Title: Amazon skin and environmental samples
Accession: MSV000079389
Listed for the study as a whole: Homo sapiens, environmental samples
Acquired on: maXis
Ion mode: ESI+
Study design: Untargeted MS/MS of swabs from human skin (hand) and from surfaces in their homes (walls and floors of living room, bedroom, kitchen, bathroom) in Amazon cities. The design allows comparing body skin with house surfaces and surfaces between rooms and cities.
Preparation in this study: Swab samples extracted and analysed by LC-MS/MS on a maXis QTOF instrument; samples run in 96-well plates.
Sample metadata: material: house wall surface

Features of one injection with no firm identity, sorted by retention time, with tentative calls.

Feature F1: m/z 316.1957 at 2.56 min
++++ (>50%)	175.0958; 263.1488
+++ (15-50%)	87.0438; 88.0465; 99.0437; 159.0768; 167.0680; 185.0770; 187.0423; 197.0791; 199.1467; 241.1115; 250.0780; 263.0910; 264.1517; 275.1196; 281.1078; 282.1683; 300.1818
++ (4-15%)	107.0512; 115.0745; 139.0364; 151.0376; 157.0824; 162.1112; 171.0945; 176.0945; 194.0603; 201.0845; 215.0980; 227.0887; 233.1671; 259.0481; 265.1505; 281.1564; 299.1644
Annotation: Small ions: 87.0438 C4H7O2+. Formula: undetermined. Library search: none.

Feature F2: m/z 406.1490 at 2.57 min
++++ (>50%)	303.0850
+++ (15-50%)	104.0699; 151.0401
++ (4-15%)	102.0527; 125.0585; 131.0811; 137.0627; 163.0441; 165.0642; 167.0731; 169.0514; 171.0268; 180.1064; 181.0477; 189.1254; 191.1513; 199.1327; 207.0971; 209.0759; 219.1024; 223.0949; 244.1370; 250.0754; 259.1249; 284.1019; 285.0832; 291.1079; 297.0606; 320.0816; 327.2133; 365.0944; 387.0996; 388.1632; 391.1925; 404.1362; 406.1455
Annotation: Small ions: 131.0811 C5H11N2O2+, 104.0699 C4H10NO2+. Formula: undetermined. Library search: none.

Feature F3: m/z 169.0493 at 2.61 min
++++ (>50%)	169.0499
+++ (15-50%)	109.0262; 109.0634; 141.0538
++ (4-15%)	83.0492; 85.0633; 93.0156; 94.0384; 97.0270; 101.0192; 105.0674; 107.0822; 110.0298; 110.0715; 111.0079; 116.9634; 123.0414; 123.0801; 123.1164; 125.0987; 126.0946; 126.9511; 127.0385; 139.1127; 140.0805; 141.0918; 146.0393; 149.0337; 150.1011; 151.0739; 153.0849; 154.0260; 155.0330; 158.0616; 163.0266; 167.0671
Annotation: Composition C8H9O4+; not identified further.
